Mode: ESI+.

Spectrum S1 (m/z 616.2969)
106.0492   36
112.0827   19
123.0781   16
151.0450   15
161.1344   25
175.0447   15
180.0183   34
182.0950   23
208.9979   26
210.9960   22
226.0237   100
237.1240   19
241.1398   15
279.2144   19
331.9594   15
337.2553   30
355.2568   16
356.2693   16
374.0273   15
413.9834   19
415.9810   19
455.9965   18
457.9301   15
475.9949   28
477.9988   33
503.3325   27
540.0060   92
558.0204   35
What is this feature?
Fragments with one fitting formula: 106.0492 C3H8NO3+. RT 330 s.

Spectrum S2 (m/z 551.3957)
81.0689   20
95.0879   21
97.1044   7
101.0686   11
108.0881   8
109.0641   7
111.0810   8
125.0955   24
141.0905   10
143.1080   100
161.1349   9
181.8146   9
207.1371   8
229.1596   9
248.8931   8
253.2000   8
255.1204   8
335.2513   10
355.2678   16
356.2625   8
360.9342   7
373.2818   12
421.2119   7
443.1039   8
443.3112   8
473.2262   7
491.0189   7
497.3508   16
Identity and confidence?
Best ion formula, uncertain: C32H55O7+. Estimated probability 0.54. RT 334 s.
Peak formulas, by exact mass: 497.3508 C28H49O7+ loss of C4H6; 255.1204 C20H15+; 229.1596 C16H21O+; 207.1371 C13H19O2+; 161.1349 C12H17+; 143.1080 C8H15O2+; 141.0905 C8H13O2+; 125.0955 C8H13O+; 111.0810 C7H11O+; 109.0641 C7H9O+; 95.0879 C7H11+; 81.0689 C6H9+

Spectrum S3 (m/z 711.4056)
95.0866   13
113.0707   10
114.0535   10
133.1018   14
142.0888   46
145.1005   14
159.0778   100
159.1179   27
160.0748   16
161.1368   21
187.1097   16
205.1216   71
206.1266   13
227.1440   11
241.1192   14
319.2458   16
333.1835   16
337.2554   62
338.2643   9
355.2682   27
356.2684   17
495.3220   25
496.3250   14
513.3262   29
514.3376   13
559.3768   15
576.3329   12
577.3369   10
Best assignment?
Fragments with one fitting formula: 142.0888 C7H12NO2+, 95.0866 C7H11+. RT 367 s.

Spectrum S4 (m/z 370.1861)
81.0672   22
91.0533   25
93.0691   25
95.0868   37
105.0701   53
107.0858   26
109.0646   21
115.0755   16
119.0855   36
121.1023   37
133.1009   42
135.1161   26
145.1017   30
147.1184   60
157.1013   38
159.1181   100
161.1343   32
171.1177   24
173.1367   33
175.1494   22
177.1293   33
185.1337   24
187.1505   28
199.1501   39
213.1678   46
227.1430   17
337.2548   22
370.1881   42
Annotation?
Fragments with one fitting formula: 159.1181 C12H15+, 95.0868 C7H11+. Ranked ion formulas (unconfirmed): C22H28NO2S+ 0.22. RT 360 s.

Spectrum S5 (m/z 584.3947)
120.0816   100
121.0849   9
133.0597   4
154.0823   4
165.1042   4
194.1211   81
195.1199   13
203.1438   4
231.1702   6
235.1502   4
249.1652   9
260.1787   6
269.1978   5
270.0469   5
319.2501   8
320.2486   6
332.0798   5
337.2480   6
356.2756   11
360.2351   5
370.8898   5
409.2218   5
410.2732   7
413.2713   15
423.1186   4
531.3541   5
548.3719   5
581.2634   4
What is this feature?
[M+H]+ of C35H53NO6; a weak lead is CCOC(=O)C(Cc1ccccc1)NC(=O)CCC(C)C1CCC2C3C(O)CC4CC(O)CCC4(C)C3CC(O)C12C or something close to it. Estimated probability 0.50. RT 371 s.
Peak formulas, by exact mass: 548.3719 C35H50NO4+ loss of 2 H2O; 531.3541 C35H47O4+ loss of 2 H2O + NH3; 413.2713 C26H37O4+ loss of C9H17NO2; 410.2732 C26H36NO3+ loss of C9H18O3; 320.2486 C16H34NO5+; 319.2501 C17H35O5+; 249.1652 C19H21+; 235.1502 C18H19+; 203.1438 C14H19O+; 195.1199 C15H15+; 120.0816 C8H10N+
Candidates for C35H53NO6 [M+H]+, with the chance of each: 0.40 CCOC(=O)C(Cc1ccccc1)NC(=O)CCC(C)C1CCC2C3C(O)CC4CC(O)CCC4(C)C3CC(O)C12C; 0.60 none of these

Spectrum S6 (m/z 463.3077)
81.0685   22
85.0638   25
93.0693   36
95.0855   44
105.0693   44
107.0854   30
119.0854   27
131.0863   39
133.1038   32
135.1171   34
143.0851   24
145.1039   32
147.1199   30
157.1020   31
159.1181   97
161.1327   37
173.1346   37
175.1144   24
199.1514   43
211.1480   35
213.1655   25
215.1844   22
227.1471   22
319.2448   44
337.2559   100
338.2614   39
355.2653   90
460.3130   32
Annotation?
Best ion formula, uncertain: C27H43O6+. Class: Steroids and steroid derivatives. Estimated probability 0.80. RT 378 s.
Peak formulas, by exact mass: 355.2653 C24H35O2+ loss of C3H8O4; 337.2559 C24H33O+ loss of C3H10O5; 319.2448 C24H31+ loss of C3H12O6; 213.1655 C16H21+; 211.1480 C16H19+; 199.1514 C15H19+; 175.1144 C12H15O+; 173.1346 C13H17+; 161.1327 C12H17+; 159.1181 C12H15+; 157.1020 C12H13+; 143.0851 C11H11+; 135.1171 C10H15+; 133.1038 C10H13+; 131.0863 C10H11+; 119.0854 C9H11+; 107.0854 C8H11+; 105.0693 C8H9+; 95.0855 C7H11+; 93.0693 C7H9+; 85.0638 C5H9O+; 81.0685 C6H9+

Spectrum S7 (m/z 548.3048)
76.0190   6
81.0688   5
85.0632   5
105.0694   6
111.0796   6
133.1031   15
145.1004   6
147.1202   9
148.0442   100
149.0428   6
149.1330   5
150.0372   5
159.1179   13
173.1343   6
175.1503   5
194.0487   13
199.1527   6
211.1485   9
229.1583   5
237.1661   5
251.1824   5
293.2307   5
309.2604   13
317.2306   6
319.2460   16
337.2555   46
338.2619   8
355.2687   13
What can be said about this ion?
Ranked ion formulas (unconfirmed): C30H46NO6S+ 0.09. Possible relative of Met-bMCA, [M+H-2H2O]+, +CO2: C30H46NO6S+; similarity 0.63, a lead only. RT 338 s.

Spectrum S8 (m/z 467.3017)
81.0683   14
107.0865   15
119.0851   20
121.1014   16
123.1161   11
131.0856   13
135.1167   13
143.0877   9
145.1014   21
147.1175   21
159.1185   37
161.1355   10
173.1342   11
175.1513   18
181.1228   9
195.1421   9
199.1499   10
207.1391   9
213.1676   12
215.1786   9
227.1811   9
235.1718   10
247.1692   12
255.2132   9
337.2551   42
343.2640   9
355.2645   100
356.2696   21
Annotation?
No annotation. RT 369 s.

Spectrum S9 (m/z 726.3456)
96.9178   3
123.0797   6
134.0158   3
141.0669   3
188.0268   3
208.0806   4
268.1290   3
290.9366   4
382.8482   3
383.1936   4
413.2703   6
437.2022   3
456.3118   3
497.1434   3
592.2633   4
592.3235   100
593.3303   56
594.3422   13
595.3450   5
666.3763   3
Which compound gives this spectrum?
Ranked ion formulas (unconfirmed): C32H57NO15P+ 0.09. RT 349 s.

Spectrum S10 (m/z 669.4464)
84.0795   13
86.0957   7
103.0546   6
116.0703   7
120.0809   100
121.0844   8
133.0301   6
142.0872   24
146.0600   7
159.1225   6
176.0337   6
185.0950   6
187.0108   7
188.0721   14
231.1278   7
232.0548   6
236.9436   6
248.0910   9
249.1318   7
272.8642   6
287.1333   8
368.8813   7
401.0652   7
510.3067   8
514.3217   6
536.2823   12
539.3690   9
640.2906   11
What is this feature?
Fragments with one fitting formula: 116.0703 C5H10NO2+, 86.0957 C5H12N+, 84.0795 C5H10N+. RT 345 s.

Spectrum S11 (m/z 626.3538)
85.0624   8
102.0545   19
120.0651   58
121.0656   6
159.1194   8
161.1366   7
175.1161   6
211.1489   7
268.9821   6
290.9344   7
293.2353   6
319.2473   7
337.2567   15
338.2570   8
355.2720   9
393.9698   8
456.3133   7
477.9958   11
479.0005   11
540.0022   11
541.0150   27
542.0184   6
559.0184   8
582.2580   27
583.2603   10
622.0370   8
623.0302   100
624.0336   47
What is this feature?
Fragments with one fitting formula: 120.0651 C4H10NO3+, 102.0545 C4H8NO2+. RT 343 s.

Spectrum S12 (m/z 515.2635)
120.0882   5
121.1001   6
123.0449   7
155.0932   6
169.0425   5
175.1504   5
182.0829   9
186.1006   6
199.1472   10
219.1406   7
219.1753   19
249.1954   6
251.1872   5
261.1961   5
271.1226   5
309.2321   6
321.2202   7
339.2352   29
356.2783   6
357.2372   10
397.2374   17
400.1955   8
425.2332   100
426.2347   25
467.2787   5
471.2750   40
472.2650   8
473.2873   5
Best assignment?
Precursor loses CO2 to 471.2750, C6H8O6 to 339.2352. RT 382 s.

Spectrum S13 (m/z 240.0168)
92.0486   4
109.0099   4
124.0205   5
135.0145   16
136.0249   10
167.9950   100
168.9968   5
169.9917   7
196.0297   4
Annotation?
Best ion formula, uncertain: C10H10NO2S2+. Estimated probability 0.64. RT 370 s.
Peak formulas, by exact mass: 167.9950 C7H6NS2+ loss of C3H4O2; 109.0099 C6H5S+ loss of C4H5NO2S; 92.0486 C6H6N+ loss of C4H4O2S2
Candidates for C10H9NO2S2 [M+H]+, with the chance of each: 0.41 3-(1,3-benzothiazol-2-ylsulfanyl)propanoic acid, O=C(O)CCSc1nc2ccccc2s1; 0.59 none of these

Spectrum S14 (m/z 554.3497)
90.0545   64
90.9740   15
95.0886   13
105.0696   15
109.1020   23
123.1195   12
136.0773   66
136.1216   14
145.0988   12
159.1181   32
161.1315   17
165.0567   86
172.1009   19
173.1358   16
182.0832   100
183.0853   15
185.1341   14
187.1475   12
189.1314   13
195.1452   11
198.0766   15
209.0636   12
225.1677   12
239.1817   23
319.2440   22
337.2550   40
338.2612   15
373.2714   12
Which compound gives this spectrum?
Likely formula C33H47NO6 ([M+H]+, ion C33H48NO6+). Class: Steroids and steroid derivatives. Estimated probability 0.74. RT 363 s.
Peak formulas, by exact mass: 373.2714 C24H37O3+ loss of C9H11NO3; 337.2550 C24H33O+; 319.2440 C24H31+; 239.1817 C18H23+; 198.0766 C9H12NO4+; 187.1475 C14H19+; 185.1341 C14H17+; 182.0832 C9H12NO3+; 165.0567 C9H9O3+; 161.1315 C12H17+; 159.1181 C12H15+; 136.0773 C8H10NO+; 109.1020 C8H13+; 105.0696 C8H9+; 90.0545 C3H8NO2+
Candidates for C33H47NO6 [M+H]+, with the chance of each: 0.18 7-oxotyrosinolithocholic acid, CC(CCC(=O)NC(Cc1ccc(O)cc1)C(=O)O)C1CCC2C3C(=O)CC4CC(O)CCC4(C)C3CCC12C; 0.82 none of these

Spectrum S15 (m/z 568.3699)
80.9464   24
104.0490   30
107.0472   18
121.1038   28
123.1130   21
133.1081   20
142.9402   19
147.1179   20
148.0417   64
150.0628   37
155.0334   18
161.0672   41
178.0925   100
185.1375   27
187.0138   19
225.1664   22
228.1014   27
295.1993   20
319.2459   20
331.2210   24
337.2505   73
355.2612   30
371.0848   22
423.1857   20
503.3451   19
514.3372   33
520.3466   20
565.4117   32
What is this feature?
Likely formula C31H53NO6S ([M+H]+, ion C31H54NO6S+). A better scan would help confirm this. Estimated probability 0.80. RT 345 s.
Peak formulas, by exact mass: 520.3466 C30H50NO4S+ loss of CH4O2; 514.3372 C31H48NO3S+ loss of 3 H2O; 355.2612 C24H35O2+; 228.1014 C14H14NO2+; 185.1375 C11H21S+; 178.0925 C7H16NO2S+; 155.0334 C7H7O4+; 147.1179 C11H15+; 104.0490 C7H6N+
Candidates for C31H53NO6S [M+H]+, with the chance of each: 0.15 CCOC(=O)C(CCSC)NC(=O)CCC(C)C1CCC2C3C(O)C(O)C4CC(O)CCC4(C)C3CCC12C (in silico); 0.85 none of these

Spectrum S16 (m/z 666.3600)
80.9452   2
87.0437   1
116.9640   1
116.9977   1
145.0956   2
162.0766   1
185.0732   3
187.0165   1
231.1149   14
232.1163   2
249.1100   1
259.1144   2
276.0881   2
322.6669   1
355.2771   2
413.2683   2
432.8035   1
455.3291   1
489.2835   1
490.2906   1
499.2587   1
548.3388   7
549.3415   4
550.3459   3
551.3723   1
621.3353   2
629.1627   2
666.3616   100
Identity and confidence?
Precursor loses CH3NO to 621.3353. Fragments with one fitting formula: 87.0437 C4H7O2+. RT 367 s.

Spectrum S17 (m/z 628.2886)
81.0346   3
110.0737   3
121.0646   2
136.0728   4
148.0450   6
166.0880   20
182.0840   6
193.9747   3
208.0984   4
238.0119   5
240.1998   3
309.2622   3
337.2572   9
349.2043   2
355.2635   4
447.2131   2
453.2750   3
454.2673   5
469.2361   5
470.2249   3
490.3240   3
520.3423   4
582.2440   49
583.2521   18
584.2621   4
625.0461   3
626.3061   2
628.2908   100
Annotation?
Precursor loses C2H6O to 582.2440. Ranked ion formulas (unconfirmed): C30H47NO11P+ 0.16. RT 339 s.

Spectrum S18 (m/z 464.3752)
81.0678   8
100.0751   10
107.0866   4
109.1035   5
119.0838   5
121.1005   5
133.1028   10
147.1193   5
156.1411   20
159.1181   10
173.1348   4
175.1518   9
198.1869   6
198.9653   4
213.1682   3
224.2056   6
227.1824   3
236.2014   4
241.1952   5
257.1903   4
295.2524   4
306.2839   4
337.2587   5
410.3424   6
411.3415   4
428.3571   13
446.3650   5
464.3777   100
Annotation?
Best ion formula, uncertain: C28H50NO4+. Estimated probability 0.71. RT 345 s.
Peak formulas, by exact mass: 464.3777 C28H50NO4+ precursor; 446.3650 C28H48NO3+ loss of H2O; 428.3571 C28H46NO2+ loss of 2 H2O; 410.3424 C28H44NO+ loss of 3 H2O; 306.2839 C20H36NO+ loss of C8H14O3; 241.1952 C18H25+; 236.2014 C15H26NO+; 227.1824 C17H23+; 198.1869 C12H24NO+; 173.1348 C13H17+; 159.1181 C12H15+; 147.1193 C11H15+; 133.1028 C10H13+; 121.1005 C9H13+; 109.1035 C8H13+; 107.0866 C8H11+; 100.0751 C5H10NO+

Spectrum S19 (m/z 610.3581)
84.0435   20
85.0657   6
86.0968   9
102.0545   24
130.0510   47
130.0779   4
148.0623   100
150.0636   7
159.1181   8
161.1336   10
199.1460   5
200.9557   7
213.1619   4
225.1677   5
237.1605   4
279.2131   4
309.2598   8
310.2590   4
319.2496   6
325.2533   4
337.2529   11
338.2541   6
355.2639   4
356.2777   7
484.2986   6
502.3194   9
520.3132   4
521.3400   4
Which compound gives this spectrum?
Fragments with one fitting formula: 102.0545 C4H8NO2+, 86.0968 C5H12N+. RT 326 s.

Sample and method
Instrument: maXis
This injection: method: maXis Q-ToF LC-MS/MS; run type: standard; material: synthetic conjugated bile acid mixture (bile acids CA, CDCA, DCA, HDCA, UDCA, muricholic acids with amino acids)
Data set: Synthetic Conjugated Bile Acid Mixtures qtof
